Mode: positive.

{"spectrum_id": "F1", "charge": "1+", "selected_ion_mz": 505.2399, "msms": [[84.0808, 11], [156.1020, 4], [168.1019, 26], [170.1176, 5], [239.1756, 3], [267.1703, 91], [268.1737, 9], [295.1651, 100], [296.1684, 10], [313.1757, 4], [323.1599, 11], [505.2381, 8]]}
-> Formula candidates: C23H41N2O6S2+ 0.78. If right, neutral C23H40N2O6S2, [M+H]+. Under C23H41N2O6S2+: peaks explained: 323.1599 C16H23N2O5+, 295.1651 C15H23N2O4+, 267.1703 C14H23N2O3+, 170.1176 C9H16NO2+, 168.1019 C9H14NO2+, 84.0808 C5H10N+. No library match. RT = 3.6 min

{"spectrum_id": "F2", "charge": "1+", "selected_ion_mz": 364.2118, "msms": [[95.0492, 11, "C6H7O+"], [107.0856, 8, "C8H11+"], [109.1012, 5, "C8H13+"], [123.0441, 6, "C7H7O2+"], [133.1012, 7, "C10H13+"], [140.0707, 9], [145.1013, 6, "C11H13+"], [153.0182, 13, "C7H5O4+"], [155.0340, 10, "C7H7O4+"], [179.1067, 6, "C11H15O2+"], [181.0498, 4, "C9H9O4+"], [187.1482, 6, "C14H19+"], [205.0860, 5, "C12H13O3+"], [207.0654, 9, "C11H11O4+"], [207.1005, 5], [219.0652, 11, "C12H11O4+"], [223.0948, 5], [243.0655, 4], [261.0758, 18], [263.0552, 7], [279.0608, 4], [301.1434, 21, "C18H21O4+ (loss of C2H9NO)"], [305.0660, 8], [319.1539, 100, "C18H23O5+ (loss of C2H7N)"], [320.1572, 12], [323.1096, 6], [327.1945, 6], [345.2054, 6]]}
-> Likely formula C20H26O5 ([M+NH4]+, ion C20H30NO5+). Estimated probability 0.78. RT = 3.6 min

{"spectrum_id": "F3", "charge": "1+", "selected_ion_mz": 346.1864, "msms": [[71.0492, 8, "C4H7O+"], [81.0699, 8, "C6H9+"], [87.0441, 7, "C4H7O2+"], [95.0492, 9, "C6H7O+"], [95.0856, 6, "C7H11+"], [97.0649, 8, "C6H9O+"], [107.0857, 6, "C8H11+"], [109.1013, 13, "C8H13+"], [119.0856, 9, "C9H11+"], [121.1012, 8], [123.0441, 13, "C7H7O2+"], [133.1013, 6, "C10H13+"], [141.0547, 7, "C7H9O3+"], [145.1013, 18, "C11H13+"], [147.1169, 9, "C11H15+"], [153.0547, 26, "C8H9O3+"], [157.1012, 6, "C12H13+"], [159.1169, 8, "C12H15+"], [181.0496, 100, "C9H9O4+"], [182.0532, 6], [187.1483, 26, "C14H19+"], [189.1637, 6, "C14H21+"], [199.0603, 89, "C9H11O5+"], [221.1157, 6], [243.1383, 6], [261.0759, 8], [327.1955, 12], [329.2112, 13]]}
-> Likely formula C16H24O7 ([M+NH4]+, ion C16H28NO7+). Estimated probability 0.75. RT = 3.7 min

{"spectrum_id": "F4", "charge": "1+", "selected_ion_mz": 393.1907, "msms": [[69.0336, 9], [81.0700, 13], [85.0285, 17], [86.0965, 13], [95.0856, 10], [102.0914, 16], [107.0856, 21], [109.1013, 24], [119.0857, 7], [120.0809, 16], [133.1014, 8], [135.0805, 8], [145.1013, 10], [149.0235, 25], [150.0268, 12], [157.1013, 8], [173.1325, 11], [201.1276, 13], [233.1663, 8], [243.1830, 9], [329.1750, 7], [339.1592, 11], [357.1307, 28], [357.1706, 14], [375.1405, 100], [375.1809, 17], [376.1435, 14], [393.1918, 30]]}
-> Mass differences fit H2O to 375.1809, 2 H2O to 357.1706, 3 H2O to 339.1592. Low-mass fragments fit 173.1325 C13H17+, 157.1013 C12H13+, 145.1013 C11H13+, 135.0805 C9H11O+, 133.1014 C10H13+, 120.0809 C8H10N+, 119.0857 C9H11+, 109.1013 C8H13+, 107.0856 C8H11+, 102.0914 C5H12NO+, 95.0856 C7H11+, 86.0965 C5H12N+, 85.0285 C4H5O2+, 81.0700 C6H9+, 69.0336 C4H5O+. Commonly read as 120.0809 (phenylalanine immonium), though other structures fit. No formula scored well. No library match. RT = 3.8 min

{"spectrum_id": "F5", "charge": "1+", "selected_ion_mz": 436.2329, "msms": [[146.0967, 1], [161.1200, 2, "C11H15N+•"], [162.0912, 1, "C10H12NO+"], [188.1434, 1, "C13H18N+"], [217.0859, 1, "C13H13O3+"], [218.1899, 1], [244.1697, 1, "C16H22NO+"], [314.2121, 1, "C20H28NO2+"], [317.1720, 2], [330.2064, 14, "C20H28NO3+"], [331.2097, 2], [335.1831, 2], [351.1779, 1], [358.2012, 4, "C21H28NO4+ (loss of C2H6O3)"], [359.2049, 1], [374.2337, 2, "C22H32NO4+ (loss of CH2O3)"], [376.2118, 19, "C21H30NO5+ (loss of C2H4O2)"], [377.2153, 2], [390.2278, 5, "C22H32NO5+ (loss of CH2O2)"], [394.2232, 1, "C21H32NO6+ (loss of C2H2O)"], [399.1765, 3], [400.1821, 1], [401.1953, 2, "C23H29O6+ (loss of H2O + NH3)"], [417.1880, 9], [418.1839, 1], [418.2225, 5, "C23H32NO6+ (loss of H2O)"], [419.2038, 7], [436.2348, 100, "C23H34NO7+ precursor"]]}
-> Likely formula C23H33NO7 ([M+H]+, ion C23H34NO7+). Estimated probability 0.82. RT = 3.6 min.
Ranked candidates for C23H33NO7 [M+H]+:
  0.24 CCC1C(OC)=CCCCN2C(=O)C3(CC2C2CC(C)C(=O)O2)OC(=O)C(C)C3C1O
  0.76 other

{"spectrum_id": "F6", "charge": "1+", "selected_ion_mz": 399.1964, "msms": [[237.0798, 7, "C4H14N4NaO6+"], [255.0905, 4], [337.1595, 100, "C12H22N6NaO4+ (loss of C2H6O2)"], [338.1621, 10], [345.2060, 5], [363.0971, 5], [363.2169, 4], [377.1271, 6], [381.1078, 5], [381.1661, 3]]}
-> [M+Na]+ of C14H28N6O6, probably COCN(CO)c1nc(N(COC)COC)nc(N(COC)COC)n1. This ion alone may not settle the call. Estimated probability 0.77. RT = 3.8 min

{"spectrum_id": "F7", "charge": "1+", "selected_ion_mz": 337.1645, "msms": [[87.0441, 26, "C4H7O2+"], [95.0492, 17, "C6H7O+"], [99.0441, 24, "C5H7O2+"], [119.0856, 33, "C9H11+"], [133.1013, 34, "C10H13+"], [145.1012, 14, "C11H13+"], [157.1011, 14, "C12H13+"], [161.0961, 100, "C11H13O+"], [175.1119, 39, "C12H15O+"], [177.1275, 48, "C12H17O+"], [179.1068, 61, "C11H15O2+"], [193.1222, 14, "C12H17O2+"], [203.1068, 24, "C13H15O2+"], [212.9720, 16], [213.1274, 14, "C15H17O+"], [221.1166, 15, "C13H17O3+"], [226.9512, 27], [237.1278, 18, "C17H17O+"], [240.9670, 76], [241.1225, 29, "C16H17O2+ (loss of C2H8O4)"], [255.1380, 37, "C17H19O2+ (loss of CH6O4)"], [259.1331, 16, "C16H19O3+ (loss of C2H6O3)"], [273.1489, 18, "C17H21O3+ (loss of CH2O2 + H2O)"], [283.1330, 45, "C18H19O3+ (loss of 3 H2O)"], [301.1435, 55, "C18H21O4+ (loss of 2 H2O)"], [303.0499, 19], [319.1540, 87, "C18H23O5+ (loss of H2O)"], [337.1619, 44, "C18H25O6+ precursor"]]}
-> Likely formula C18H24O6 ([M+H]+, ion C18H25O6+). Estimated probability 0.74. RT = 3.7 min.
Ranked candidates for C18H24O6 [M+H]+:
  0.05 Dihydrotetrodecamycin, CC1OC(=O)C2=C1OC1C(O)C3(O)CCCCC3C(C)(C2=O)C1C
  0.03 CC(CCC(=O)O)C1=CCC2(C)OC3=C(CC12)C(=O)C(O)CC3O (in silico)
  0.92 other

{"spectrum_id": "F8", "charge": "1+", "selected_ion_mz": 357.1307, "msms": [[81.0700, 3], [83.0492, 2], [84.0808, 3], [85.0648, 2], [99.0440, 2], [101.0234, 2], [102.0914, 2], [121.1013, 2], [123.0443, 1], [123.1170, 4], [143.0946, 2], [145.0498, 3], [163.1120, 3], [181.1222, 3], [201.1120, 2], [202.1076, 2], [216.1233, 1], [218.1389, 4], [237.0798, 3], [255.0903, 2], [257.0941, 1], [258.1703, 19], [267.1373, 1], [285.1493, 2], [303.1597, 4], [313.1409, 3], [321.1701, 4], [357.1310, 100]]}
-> Mass differences fit CO2 to 313.1409. Low-mass fragments fit 163.1120 C11H15O+, 145.0498 C6H9O4+, 123.1170 C9H15+, 123.0443 C7H7O2+, 102.0914 C5H12NO+, 101.0234 C4H5O3+, 99.0440 C5H7O2+, 85.0648 C5H9O+, 84.0808 C5H10N+, 83.0492 C5H7O+, 81.0700 C6H9+. No formula scored well. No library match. RT = 3.7 min

{"spectrum_id": "F9", "charge": "1+", "selected_ion_mz": 361.0854, "msms": [[145.1012, 3], [181.0495, 4], [220.1185, 3], [270.0585, 4, "C15H12NO2S+ (loss of C2H5NO3)"], [285.0213, 11, "C15H9O4S+ (loss of C2H8N2O)"], [298.0531, 16, "C16H12NO3S+ (loss of CH5NO2)"], [303.0271, 3], [326.0481, 34, "C17H12NO4S+ (loss of H2O + NH3)"], [327.0510, 4], [343.1904, 5], [344.0585, 100, "C17H14NO5S+ (loss of NH3)"], [345.0616, 11], [361.0844, 7, "C17H17N2O5S+ precursor"]]}
-> Tentative composition C17H17N2O5S+. Estimated probability 0.65. RT = 3.7 min

{"spectrum_id": "F10", "charge": "1+", "selected_ion_mz": 475.2693, "msms": [[81.0699, 8, "C6H9+"], [84.0808, 4], [95.0856, 4], [115.0390, 7, "C5H7O3+"], [116.1070, 9], [123.0805, 6, "C8H11O+"], [123.1168, 20, "C9H15+"], [146.1176, 4], [149.0962, 10, "C10H13O+"], [159.0651, 5, "C7H11O4+"], [198.1128, 4], [220.1180, 6], [227.1430, 8, "C16H19O+"], [245.1534, 4, "C16H21O2+"], [260.1493, 59], [261.1525, 13], [307.1692, 8], [325.1798, 18, "C21H25O3+"], [343.1904, 14, "C21H27O4+"], [371.1851, 9, "C22H27O5+"], [403.2264, 9, "C27H31O3+ (loss of H8O4)"], [421.2372, 34, "C27H33O4+ (loss of 3 H2O)"], [422.2404, 6], [439.2477, 100, "C27H35O5+ (loss of 2 H2O)"], [440.2512, 20], [457.2586, 30, "C27H37O6+ (loss of H2O)"], [458.2615, 6], [475.2706, 52, "C27H39O7+ precursor"]]}
-> Tentative composition C27H39O7+. Estimated probability 0.89. RT = 3.7 min

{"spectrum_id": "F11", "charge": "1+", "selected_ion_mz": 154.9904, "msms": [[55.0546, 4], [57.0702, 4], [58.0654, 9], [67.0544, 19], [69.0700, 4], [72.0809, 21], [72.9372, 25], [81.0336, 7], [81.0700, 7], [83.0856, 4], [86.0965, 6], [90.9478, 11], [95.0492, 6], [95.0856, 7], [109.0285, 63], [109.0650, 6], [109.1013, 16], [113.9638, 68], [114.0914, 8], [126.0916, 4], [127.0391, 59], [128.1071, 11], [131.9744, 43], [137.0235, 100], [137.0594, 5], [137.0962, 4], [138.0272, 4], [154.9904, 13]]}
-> Reads as iron adduct ion (FeC4H7N2O+). Estimated probability 0.93. RT = 3.7 min

{"spectrum_id": "F12", "charge": "1+", "selected_ion_mz": 395.1676, "msms": [[81.0700, 4], [95.0492, 6, "C6H7O+"], [97.1013, 6, "C7H13+"], [109.1013, 9, "C8H13+"], [123.0441, 16, "C7H7O2+"], [125.0210, 18, "C4H6NaO3+"], [125.0962, 5, "C8H13O+"], [143.1068, 6, "C8H15O2+"], [145.1012, 8, "C11H13+"], [187.1483, 5, "C14H19+"], [201.1274, 4], [205.1588, 6, "C14H21O+"], [213.1276, 5, "C15H17O+"], [241.1225, 16, "C16H17O2+"], [275.1255, 86, "C14H20NaO4+"], [276.1288, 8], [309.1847, 5], [327.1954, 9], [341.1740, 7], [341.2117, 6], [359.1466, 100], [359.1825, 6], [359.2215, 7], [360.1501, 14], [376.2127, 13], [377.1569, 24, "C18H26NaO7+ (loss of H2O)"], [377.2363, 12], [395.1673, 38, "C18H28NaO8+ precursor"]]}
-> Likely formula C18H28O8 ([M+Na]+, ion C18H28NaO8+). Estimated probability 0.79. RT = 3.6 min

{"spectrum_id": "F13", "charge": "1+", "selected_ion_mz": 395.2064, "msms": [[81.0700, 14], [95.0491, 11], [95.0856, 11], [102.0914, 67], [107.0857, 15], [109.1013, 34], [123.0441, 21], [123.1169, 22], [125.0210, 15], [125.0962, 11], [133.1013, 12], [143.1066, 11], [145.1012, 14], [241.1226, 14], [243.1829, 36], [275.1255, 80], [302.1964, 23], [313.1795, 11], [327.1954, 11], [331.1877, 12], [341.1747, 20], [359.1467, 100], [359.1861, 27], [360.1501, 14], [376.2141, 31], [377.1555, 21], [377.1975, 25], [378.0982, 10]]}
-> Tentative composition C21H31O7+. A better scan would help confirm this. RT = 3.6 min

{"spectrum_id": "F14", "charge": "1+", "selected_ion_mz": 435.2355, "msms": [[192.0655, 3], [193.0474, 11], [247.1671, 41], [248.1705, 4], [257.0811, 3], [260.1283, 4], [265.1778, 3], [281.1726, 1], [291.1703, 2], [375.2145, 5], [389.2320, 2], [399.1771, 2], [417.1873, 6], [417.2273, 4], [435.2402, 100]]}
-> Mass differences fit C2H4O2 to 375.2145. No formula scored well. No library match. RT = 3.8 min

{"spectrum_id": "F15", "charge": "1+", "selected_ion_mz": 363.2170, "msms": [[71.0493, 10, "C4H7O+"], [87.0441, 19, "C4H7O2+"], [88.0758, 9], [95.0856, 9, "C7H11+"], [107.0856, 11, "C8H11+"], [109.1013, 13, "C8H13+"], [115.0390, 10, "C5H7O3+"], [119.0856, 16, "C9H11+"], [133.1013, 11, "C10H13+"], [145.1013, 27, "C11H13+"], [147.1169, 10, "C11H15+"], [153.0546, 9, "C8H9O3+"], [159.1169, 15, "C12H15+"], [177.0524, 17], [181.0497, 28, "C9H9O4+"], [187.1483, 34, "C14H19+"], [205.1588, 11, "C14H21O+"], [213.1277, 11, "C15H17O+"], [221.0421, 12], [239.0527, 9], [259.1328, 10, "C16H19O3+"], [261.0762, 9], [309.1847, 11, "C21H25O2+ (loss of 3 H2O)"], [319.1539, 20, "C18H23O5+ (loss of C3H8)"], [323.1101, 100], [327.1951, 21, "C21H27O3+ (loss of 2 H2O)"], [345.2057, 31, "C21H29O4+ (loss of H2O)"], [363.2178, 13, "C21H31O5+ precursor"]]}
-> Likely formula C21H30O5 ([M+H]+, ion C21H31O5+). A better scan would help confirm this. Estimated probability 0.75. RT = 3.7 min

{"spectrum_id": "F16", "charge": "1+", "selected_ion_mz": 416.2637, "msms": [[58.0655, 96], [86.0965, 38], [99.0441, 26, "C5H7O2+"], [109.1013, 25, "C8H13+"], [119.0856, 26, "C9H11+"], [134.0963, 32], [143.0816, 28], [145.1013, 36, "C11H13+"], [159.1170, 63, "C12H15+"], [171.1494, 23], [187.1483, 53, "C14H19+"], [193.0472, 26], [201.1639, 66, "C15H21+"], [205.1589, 27, "C14H21O+"], [229.1583, 34], [245.1513, 99], [247.1685, 79], [258.1602, 37], [261.1470, 25], [263.1620, 82], [267.0312, 46], [312.1704, 37], [327.1956, 39, "C21H27O3+ (loss of H11NO4)"], [345.2061, 100, "C21H29O4+ (loss of H9NO3)"], [363.2171, 58, "C21H31O5+ (loss of 2 H2O + NH3)"], [375.0883, 27], [393.0994, 29], [399.2206, 42]]}
-> The ion is C21H38NO7+. A better scan would help confirm this. Estimated probability 0.91. RT = 3.7 min

{"spectrum_id": "F17", "charge": "1+", "selected_ion_mz": 431.0543, "msms": [[58.0654, 3], [70.0653, 4], [86.0965, 11], [116.0707, 4], [141.1023, 12], [159.0916, 5], [172.0757, 4, "C11H10NO+"], [214.1074, 9], [216.1232, 7], [243.0653, 5, "C14H11O4+"], [272.1761, 5], [273.0761, 5, "C15H13O5+"], [287.1030, 3], [300.0323, 5, "C15H10NO4S+"], [300.1707, 6], [301.1534, 3], [328.0274, 13, "C16H10NO5S+"], [328.1664, 3], [370.0252, 4], [374.0329, 68, "C17H12NO7S+ (loss of C2H3NO)"], [375.0358, 9], [385.0490, 100, "C18H13N2O6S+ (loss of CH2O2)"], [386.0521, 13], [390.0634, 3], [412.2846, 6], [431.0503, 7, "C19H15N2O8S+ precursor"]]}
-> Likely formula C19H14N2O8S ([M+H]+, ion C19H15N2O8S+). Estimated probability 0.75. RT = 3.8 min

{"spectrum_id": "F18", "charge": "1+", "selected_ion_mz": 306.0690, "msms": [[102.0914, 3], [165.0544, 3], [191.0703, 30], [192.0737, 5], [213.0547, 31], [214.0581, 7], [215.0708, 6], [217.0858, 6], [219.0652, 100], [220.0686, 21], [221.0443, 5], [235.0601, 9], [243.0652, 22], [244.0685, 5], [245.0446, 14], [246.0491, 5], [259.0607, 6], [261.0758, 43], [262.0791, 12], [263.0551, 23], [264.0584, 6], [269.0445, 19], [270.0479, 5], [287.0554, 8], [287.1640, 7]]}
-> Likely formula C15H12O7 ([M+H]+, ion C15H13O7+). What was isolated is the M+1 isotope of that ion. Estimated probability 0.82. RT = 3.6 min

{"spectrum_id": "F19", "charge": "1+", "selected_ion_mz": 347.2038, "msms": [[81.0700, 13, "C6H9+"], [95.0492, 16, "C6H7O+"], [95.0856, 12, "C7H11+"], [107.0855, 13, "C8H11+"], [109.1012, 34, "C8H13+"], [119.0856, 16, "C9H11+"], [121.1012, 17], [123.0441, 23, "C7H7O2+"], [133.1013, 15], [140.0707, 27, "C7H10NO2+"], [141.0547, 19, "C7H9O3+"], [145.1012, 20], [147.1169, 19], [159.1168, 12], [163.0727, 100, "C6H7N6+"], [177.0886, 15, "C7H9N6+"], [187.1482, 17], [189.1639, 26], [201.1638, 19], [207.0990, 11], [209.1147, 10], [221.1168, 13, "C11H15N3O2+•"], [239.1250, 51], [243.1379, 9], [261.0757, 15], [311.1996, 21], [329.2105, 51], [330.0423, 11]]}
-> [M+H]+ of C13H26N6O5; a weak lead is COCNc1nc(N(COC)COC)nc(N(COC)COC)n1 or something close to it. A better scan would help confirm this. Estimated probability 0.51. RT = 3.8 min.
Ranked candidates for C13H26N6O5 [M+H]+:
  0.31 COCNc1nc(N(COC)COC)nc(N(COC)COC)n1
  0.69 other

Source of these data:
Sample origin: Alternaria
Acquired on: Q Exactive
Preparation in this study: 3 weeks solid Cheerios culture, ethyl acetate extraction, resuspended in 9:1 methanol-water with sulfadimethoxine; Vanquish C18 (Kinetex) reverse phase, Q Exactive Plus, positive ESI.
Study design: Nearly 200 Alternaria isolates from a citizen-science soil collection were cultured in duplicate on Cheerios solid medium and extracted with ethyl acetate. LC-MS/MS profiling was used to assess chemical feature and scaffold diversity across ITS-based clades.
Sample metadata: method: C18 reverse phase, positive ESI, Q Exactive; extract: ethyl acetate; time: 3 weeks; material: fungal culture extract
Dataset: Chemical and Genetic Fungal Diversity
Repository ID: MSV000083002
